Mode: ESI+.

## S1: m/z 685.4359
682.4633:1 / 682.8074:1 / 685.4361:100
Composition C42H63NaO4P+; not identified further. This ion alone may not settle the call. It comes off at 11.3 min.

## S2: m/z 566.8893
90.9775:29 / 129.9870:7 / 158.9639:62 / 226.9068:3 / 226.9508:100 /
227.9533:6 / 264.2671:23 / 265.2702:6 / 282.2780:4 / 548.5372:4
Reads as inorganic or metal-containing ion. It comes off at 11.5 min.

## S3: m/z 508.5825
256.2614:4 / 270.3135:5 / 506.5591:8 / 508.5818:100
Composition C35H74N+; not identified further. A better scan would help confirm this. It comes off at 10.8 min.

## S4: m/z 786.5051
146.9822:11 "C2H5NaO4P+" / 164.0087:8 "C2H8NNaO4P+" / 184.0728:100 / 185.0754:5 / 645.4858:8 /
649.5188:11 / 650.5187:4 / 743.4615:3 / 784.5848:7 / 786.5048:7 "C43H74NNaO8P+ (precursor)"
Tentative composition C43H74NNaO8P+. It comes off at 10.3 min.

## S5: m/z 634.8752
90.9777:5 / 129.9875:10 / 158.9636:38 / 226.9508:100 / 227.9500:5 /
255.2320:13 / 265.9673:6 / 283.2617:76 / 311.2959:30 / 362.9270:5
Reads as inorganic or metal-containing ion. It comes off at 11.0 min.

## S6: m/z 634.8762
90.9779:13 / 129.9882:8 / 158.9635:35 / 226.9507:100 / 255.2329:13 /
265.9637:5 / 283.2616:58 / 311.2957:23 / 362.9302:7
Reads as inorganic or metal-containing ion. It comes off at 11.5 min.

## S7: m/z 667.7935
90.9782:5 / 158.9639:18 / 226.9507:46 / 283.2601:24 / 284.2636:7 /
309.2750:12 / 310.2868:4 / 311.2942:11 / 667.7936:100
Reads as inorganic or metal-containing ion. A better scan would help confirm this. It comes off at 11.2 min.

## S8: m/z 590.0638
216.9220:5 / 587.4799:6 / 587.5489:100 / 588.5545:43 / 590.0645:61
Reads as inorganic or metal-containing ion. A better scan would help confirm this. It comes off at 10.2 min.

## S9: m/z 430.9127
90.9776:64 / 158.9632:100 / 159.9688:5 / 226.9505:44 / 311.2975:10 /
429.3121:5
Reads as inorganic or metal-containing ion. It comes off at 11.3 min.

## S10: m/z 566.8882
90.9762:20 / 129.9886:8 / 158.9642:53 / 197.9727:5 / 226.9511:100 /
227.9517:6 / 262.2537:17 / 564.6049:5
Reads as inorganic or metal-containing ion. It comes off at 11.0 min.

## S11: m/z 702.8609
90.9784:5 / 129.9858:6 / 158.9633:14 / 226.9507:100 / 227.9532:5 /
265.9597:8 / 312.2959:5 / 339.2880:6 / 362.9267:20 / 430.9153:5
Reads as salt cluster ion (C7H14O21P2Na9+). A better scan would help confirm this. It comes off at 11.2 min.

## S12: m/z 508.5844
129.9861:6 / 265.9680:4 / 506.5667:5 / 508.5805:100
Reads as inorganic or metal-containing ion. A better scan would help confirm this. It comes off at 11.6 min.

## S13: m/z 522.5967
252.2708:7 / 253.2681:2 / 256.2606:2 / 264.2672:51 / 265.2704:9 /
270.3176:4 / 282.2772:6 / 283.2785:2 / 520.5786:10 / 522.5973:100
Composition C36H76N+; not identified further. A better scan would help confirm this. It comes off at 10.8 min.

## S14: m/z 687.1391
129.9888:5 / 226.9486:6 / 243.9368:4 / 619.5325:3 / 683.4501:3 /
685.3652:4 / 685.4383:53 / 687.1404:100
Reads as inorganic or metal-containing ion. A better scan would help confirm this. It comes off at 11.5 min.

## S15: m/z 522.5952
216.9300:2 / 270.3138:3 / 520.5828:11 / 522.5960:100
Composition C36H76N+; not identified further. It comes off at 11.3 min.

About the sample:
Species: Mus musculus
Mass spectrometer: impact
Preparation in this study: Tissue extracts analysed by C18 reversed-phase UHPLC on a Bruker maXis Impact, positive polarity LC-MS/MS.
Method: C18 RP-UHPLC positive maXis Impact
Material: uterus
Treatment: Candida colonization
MassIVE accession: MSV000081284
